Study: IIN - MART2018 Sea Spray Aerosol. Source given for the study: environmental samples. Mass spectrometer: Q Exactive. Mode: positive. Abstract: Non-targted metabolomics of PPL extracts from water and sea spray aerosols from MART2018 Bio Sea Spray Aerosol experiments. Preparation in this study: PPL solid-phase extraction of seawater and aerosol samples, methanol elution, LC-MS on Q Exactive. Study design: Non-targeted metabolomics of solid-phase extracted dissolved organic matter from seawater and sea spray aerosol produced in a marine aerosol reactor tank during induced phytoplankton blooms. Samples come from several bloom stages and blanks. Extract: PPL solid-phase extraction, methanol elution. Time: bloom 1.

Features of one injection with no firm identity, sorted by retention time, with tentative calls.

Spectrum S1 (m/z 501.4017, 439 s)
strong (>30%): 433.3395 [C26H45N2O3+ (C5H8 lost)] 147.1117 [C6H15N2O2+] 501.4012 [C31H53N2O3+ (precursor)] 117.0901 [C6H13O2+] 114.0905 [C6H12NO+]
medium (5-30%): 365.2774 [C21H37N2O3+] 161.1313 [C12H17+] 130.0853 [C6H12NO2+] 112.0748 [C6H10NO+] 415.3291 [C26H43N2O2+ (C5H10O lost)] 215.1740 [C11H23N2O2+] 197.1633 [C11H21N2O+] 175.1319 [C9H19O3+] 88.0751 [C4H10NO+] 118.0935 138.1267 [C9H16N+] 332.2561 [C21H34NO2+] 288.2301 [C19H30NO+] 176.1351 84.0803 [C5H10N+] 135.1158 [C10H15+] 145.1001 [C11H13+] 151.1105 [C10H15O+] 163.1105 [C11H15O+] 107.0846 [C8H11+] 119.0846 [C9H11+] 93.0692 [C7H9+] 81.0695 [C6H9+]
Annotation?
Best ion formula, uncertain: C31H53N2O3+. Confidence 0.78.

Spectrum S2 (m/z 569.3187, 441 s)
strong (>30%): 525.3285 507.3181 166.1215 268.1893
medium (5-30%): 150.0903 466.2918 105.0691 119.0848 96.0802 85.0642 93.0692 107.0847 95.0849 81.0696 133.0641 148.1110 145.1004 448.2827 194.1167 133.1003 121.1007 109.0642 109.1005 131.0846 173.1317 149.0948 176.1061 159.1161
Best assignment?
Losses from the precursor: CO2 to 525.3285. Candidate ion formulas, none certain: C32H45N2O7+ (100% of fragment height). Assuming C32H45N2O7+: fragment formulas: 525.3285 C31H45N2O5+, 507.3181 C31H43N2O4+, 466.2918 C29H40NO4+, 448.2827 C29H38NO3+, 268.1893 C15H26NO3+, 194.1167 C11H16NO2+, 176.1061 C11H14NO+, 173.1317 C13H17+, 166.1215 C10H16NO+, 159.1161 C12H15+, 150.0903 C9H12NO+, 149.0948 C10H13O+, 148.1110 C10H14N+, 145.1004 C11H13+, 133.1003 C10H13+, 133.0641 C9H9O+, 131.0846 C10H11+, 121.1007 C9H13+, 119.0848 C9H11+, 109.1005 C8H13+, 109.0642 C7H9O+, 107.0847 C8H11+, 105.0691 C8H9+, 96.0802 C6H10N+, 95.0849 C7H11+, 93.0692 C7H9+, 85.0642 C5H9O+, 81.0696 C6H9+. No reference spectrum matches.

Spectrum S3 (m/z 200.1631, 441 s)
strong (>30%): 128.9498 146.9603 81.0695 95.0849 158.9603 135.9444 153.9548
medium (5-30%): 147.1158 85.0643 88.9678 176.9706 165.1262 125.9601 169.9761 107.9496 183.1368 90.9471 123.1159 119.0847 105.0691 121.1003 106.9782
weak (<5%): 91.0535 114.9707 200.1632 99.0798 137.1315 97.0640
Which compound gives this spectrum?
Best ion formula, uncertain: C11H22NO2+. Much of the strong signal is not assigned to this ion.

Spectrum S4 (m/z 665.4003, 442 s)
strong (>30%): 665.3961 [C40H57O8+ (precursor)] 455.2549 109.1004 [C8H13+] 121.1003 [C9H13+] 93.0692 [C7H9+] 155.1056 [C9H15O2+]
medium (5-30%): 647.3933 107.0847 [C8H11+] 137.0952 [C9H13O+] 133.1003 [C10H13+] 167.1056 [C10H15O2+] 95.0485 [C6H7O+] 629.3793 [C40H53O6+ (2 H2O lost)] 161.0950 [C11H13O+] 163.1105 [C11H15O+] 119.0847 [C9H11+] 95.0849 [C7H11+] 149.0951 [C10H13O+] 109.0641 [C7H9O+] 145.1002 [C11H13+] 97.0642 [C6H9O+] 181.1211 [C11H17O2+] 207.1372 [C13H19O2+] 135.1159 [C10H15+] 111.0797 [C7H11O+] 179.1055 [C11H15O2+] 123.0795 [C8H11O+] 151.0744 [C9H11O2+]
Identity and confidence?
Best ion formula, uncertain: C40H57O8+. This scan alone may not settle the call. Confidence 0.77.

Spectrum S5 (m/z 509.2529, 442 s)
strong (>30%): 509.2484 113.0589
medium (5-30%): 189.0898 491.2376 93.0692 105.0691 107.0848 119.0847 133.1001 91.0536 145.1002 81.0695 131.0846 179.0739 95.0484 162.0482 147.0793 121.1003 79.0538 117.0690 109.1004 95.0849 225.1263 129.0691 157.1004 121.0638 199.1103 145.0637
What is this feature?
By mass alone: 157.1004 C12H13+, 145.1002 C11H13+, 133.1001 C10H13+, 131.0846 C10H11+, 129.0691 C10H9+, 121.1003 C9H13+, 121.0638 C8H9O+, 119.0847 C9H11+, 117.0690 C9H9+, 113.0589 C6H9O2+, 109.1004 C8H13+, 107.0848 C8H11+, 105.0691 C8H9+, 95.0849 C7H11+, 95.0484 C6H7O+, 93.0692 C7H9+, 91.0536 C7H7+, 81.0695 C6H9+, 79.0538 C6H7+. Often a marker: 91.0536 (benzyl or tropylium); isomers are possible. No confident formula. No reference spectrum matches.

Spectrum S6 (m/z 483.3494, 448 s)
strong (>30%): 117.0902 [C6H13O2+]
medium (5-30%): 175.1317 [C9H19O3+] 182.1527 222.2201 93.0693 [C7H9+] 115.0746 [C6H11O2+] 403.3660 233.1731 [C12H25O4+] 99.0797 [C6H11O+] 111.0797 [C7H11O+]
weak (<5%): 101.0954 97.0642 81.0695 447.3473 107.0849 121.1003 109.0642 95.0849 83.0851 109.1005 95.0484 91.0536 251.1836 105.0691 167.1056 133.1001 157.1004 149.0953
Which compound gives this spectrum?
[M+H]+ of C24H50O9; probably PPG (8), CC(O)COC(C)COC(C)COC(C)COC(C)COC(C)COC(C)COC(C)CO or a near isomer. Class: Organooxygen compounds. Confidence 0.87.
Ranked candidates for C24H50O9 [M+H]+: 0.31 PPG (8), CC(O)COC(C)COC(C)COC(C)COC(C)COC(C)COC(C)COC(C)CO; 0.69 none of these

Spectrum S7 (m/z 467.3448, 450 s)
strong (>30%): 147.1117 [C6H15N2O2+] 215.1739 [C11H23N2O2+] 114.0905 [C6H12NO+]
medium (5-30%): 197.1633 [C11H21N2O+] 130.0853 [C6H12NO2+] 88.0751 [C4H10NO+] 112.0748 [C6H10NO+] 81.0694 [C6H9+] 93.0692 [C7H9+] 467.3437 [C26H47N2O5+ (precursor)] 84.0802 [C5H10N+] 214.1660 159.1124 [C7H15N2O2+] 393.3083 [C23H41N2O3+ (C3H6O2 lost)] 85.0642 [C5H9O+] 80.0616 121.1003 [C9H13+] 95.0848 [C7H11+] 413.2849 79.0538 [C6H7+]
weak (<5%): 138.1267 [C9H16N+] 87.0911 [C4H11N2+] 107.0847 [C8H11+] 83.0486 [C5H7O+] 127.0743 [C7H11O2+] 135.1158 325.2459 100.0749
Annotation?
Ion C26H47N2O5+, likely [M+H]+ of C26H46N2O5; structure open. Confidence 0.76.

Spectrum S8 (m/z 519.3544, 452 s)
strong (>30%): 475.3650 [C32H47N2O+ (CO2 lost)] 447.2896 [C33H37N+•]
medium (5-30%): 214.1575 [C15H20N+] 229.1809 [C16H23N+•] 256.2042 [C18H26N+]
weak (<5%): 324.2662 [C23H34N+] 429.2793 215.1646 228.1731 501.2124 483.2022 216.1727 107.0849 95.0485 95.0847 109.0640 109.1004 133.1003 93.0692 119.0849 364.2617 371.2370 389.2477 121.1003
Annotation?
Ion C33H47N2O3+, likely [M+H]+ of C33H46N2O3; structure open. Confidence 0.70.

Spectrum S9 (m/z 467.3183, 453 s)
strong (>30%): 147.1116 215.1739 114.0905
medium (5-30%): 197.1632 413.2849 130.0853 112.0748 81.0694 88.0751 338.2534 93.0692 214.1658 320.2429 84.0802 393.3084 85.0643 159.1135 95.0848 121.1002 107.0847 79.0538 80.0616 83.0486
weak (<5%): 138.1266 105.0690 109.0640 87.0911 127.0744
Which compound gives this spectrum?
Best ion formula, uncertain: C26H44NO6+. The selected precursor is its M+1 isotope peak.

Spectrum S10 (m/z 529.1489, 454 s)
strong (>30%): 529.1491 [C21H30NaO14+ (precursor)] 469.1283 [C19H26NaO12+ (C2H4O2 lost)]
medium (5-30%): 109.0277 [C6H5O2+] 127.0380 [C6H7O3+] 159.0642 [C7H11O4+] 169.0482 [C8H9O4+] 147.1120 408.2505 215.1739 409.1082 [C17H22NaO10+] 107.0847 [C8H11+] 485.4070 109.0641 [C7H9O+] 114.0906 113.0589 [C6H9O2+] 95.0849 [C7H11+]
weak (<5%): 119.0847 [C9H11+] 93.0693 [C7H9+] 81.0694 [C6H9+] 149.0949 [C10H13O+] 461.3303 145.1004 [C11H13+] 109.1003 [C8H13+] 95.0484 [C6H7O+] 135.0791 [C9H11O+] 105.0690 [C8H9+] 131.0844 [C10H11+] 121.0998 [C9H13+]
Identity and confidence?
Best ion formula, uncertain: C21H30NaO14+. Confidence 0.84.

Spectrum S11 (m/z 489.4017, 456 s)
strong (>30%): 421.3395 [C25H45N2O3+ (C5H8 lost)] 489.4013 [C30H53N2O3+ (precursor)] 133.0958 [C5H13N2O2+] 203.1780 [C15H23+]
medium (5-30%): 100.0750 [C5H10NO+] 147.1157 [C11H15+] 95.0848 [C7H11+] 88.0751 [C4H10NO+] 109.1004 [C8H13+] 403.3293 [C25H43N2O2+ (C5H10O lost)] 98.0594 [C5H8NO+] 107.0847 [C8H11+] 335.2668 [C20H35N2O2+] 135.1158 [C10H15+] 119.0846 [C9H11+] 81.0695 [C6H9+] 105.0691 [C8H9+] 121.1003 [C9H13+] 201.1585 [C10H21N2O2+] 93.0692 [C7H9+] 161.1314 [C12H17+] 84.0803 [C5H10N+] 116.0697 [C5H10NO2+] 138.1267 [C9H16N+] 123.1159 [C9H15+] 145.0960 [C6H13N2O2+] 353.2773 [C20H37N2O3+] 290.2458 [C19H32NO+]
Identity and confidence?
Best ion formula, uncertain: C30H53N2O3+. Confidence 0.64.

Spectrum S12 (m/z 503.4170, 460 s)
strong (>30%): 147.1117 [C6H15N2O2+] 503.4167 [C31H55N2O3+ (precursor)] 435.3553 [C26H47N2O3+ (C5H8 lost)] 114.0905 [C6H12NO+] 215.1739 [C11H23N2O2+]
medium (5-30%): 130.0854 [C6H12NO2+] 197.1633 [C11H21N2O+] 112.0749 [C6H10NO+] 88.0751 [C4H10NO+] 109.1004 [C8H13+] 95.0848 [C7H11+] 107.0847 [C8H11+] 81.0694 [C6H9+] 119.0847 [C9H11+] 203.1780 [C15H23+] 105.0691 [C8H9+] 133.1003 [C10H13+] 84.0802 [C5H10N+] 417.3449 [C26H45N2O2+ (C5H10O lost)] 138.1268 [C9H16N+] 135.1157 [C10H15+] 121.1003 [C9H13+] 93.0692 [C7H9+] 161.1313 [C12H17+] 159.1120 [C7H15N2O2+] 334.2718 [C21H36NO2+] 123.1159 [C9H15+]
weak (<5%): 367.2931 [C21H39N2O3+]
What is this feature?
Best ion formula, uncertain: C31H55N2O3+. Confidence 0.82.

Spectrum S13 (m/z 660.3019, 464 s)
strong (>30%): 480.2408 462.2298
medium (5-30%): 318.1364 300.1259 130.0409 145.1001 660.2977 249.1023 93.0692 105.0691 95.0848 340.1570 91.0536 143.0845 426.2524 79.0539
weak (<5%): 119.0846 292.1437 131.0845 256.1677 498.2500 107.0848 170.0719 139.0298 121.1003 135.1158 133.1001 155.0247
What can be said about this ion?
Losses from the precursor: C6H12O6 to 480.2408. By mass alone: 145.1001 C11H13+, 143.0845 C11H11+, 105.0691 C8H9+, 95.0848 C7H11+, 93.0692 C7H9+, 91.0536 C7H7+, 79.0539 C6H7+. No confident formula. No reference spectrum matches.

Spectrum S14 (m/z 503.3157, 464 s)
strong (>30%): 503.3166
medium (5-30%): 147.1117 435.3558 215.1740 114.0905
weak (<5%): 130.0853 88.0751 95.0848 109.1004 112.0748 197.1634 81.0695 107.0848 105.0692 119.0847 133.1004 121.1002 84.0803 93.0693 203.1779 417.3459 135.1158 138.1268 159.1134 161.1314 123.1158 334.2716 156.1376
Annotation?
By mass alone: 161.1314 C12H17+, 156.1376 C9H18NO+, 147.1117 C6H15N2O2+, 138.1268 C9H16N+, 135.1158 C10H15+, 133.1004 C10H13+, 130.0853 C6H12NO2+, 123.1158 C9H15+, 121.1002 C9H13+, 119.0847 C9H11+, 114.0905 C6H12NO+, 112.0748 C6H10NO+, 109.1004 C8H13+, 107.0848 C8H11+, 105.0692 C8H9+, 95.0848 C7H11+, 93.0693 C7H9+, 88.0751 C4H10NO+, 84.0803 C5H10N+, 81.0695 C6H9+. No confident formula. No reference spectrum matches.

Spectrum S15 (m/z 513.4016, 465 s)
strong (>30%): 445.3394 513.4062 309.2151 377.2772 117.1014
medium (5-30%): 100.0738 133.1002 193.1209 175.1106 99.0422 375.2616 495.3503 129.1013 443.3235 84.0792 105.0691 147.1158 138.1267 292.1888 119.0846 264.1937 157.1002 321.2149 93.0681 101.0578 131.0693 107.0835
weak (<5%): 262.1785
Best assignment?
Losses from the precursor: C5H8 to 445.3394. Candidate ion formulas, none certain: C32H53N2O3+ (82% of fragment height). If right, neutral C32H52N2O3, [M+H]+. Assuming C32H53N2O3+: assigned ions: 445.3394 C27H45N2O3+, 443.3235 C27H43N2O3+, 377.2772 C22H37N2O3+, 375.2616 C22H35N2O3+, 321.2149 C18H29N2O3+, 309.2151 C17H29N2O3+, 292.1888 C17H26NO3+, 264.1937 C16H26NO2+, 262.1785 C16H24NO2+, 193.1209 C12H17O2+, 175.1106 C12H15O+, 157.1002 C12H13+, 147.1158 C11H15+, 138.1267 C9H16N+, 133.1002 C10H13+, 131.0693 C6H11O3+, 129.1013 C6H13N2O+, 119.0846 C9H11+, 117.1014 C5H13N2O+, 105.0691 C8H9+, 84.0792 C5H10N+. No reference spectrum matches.
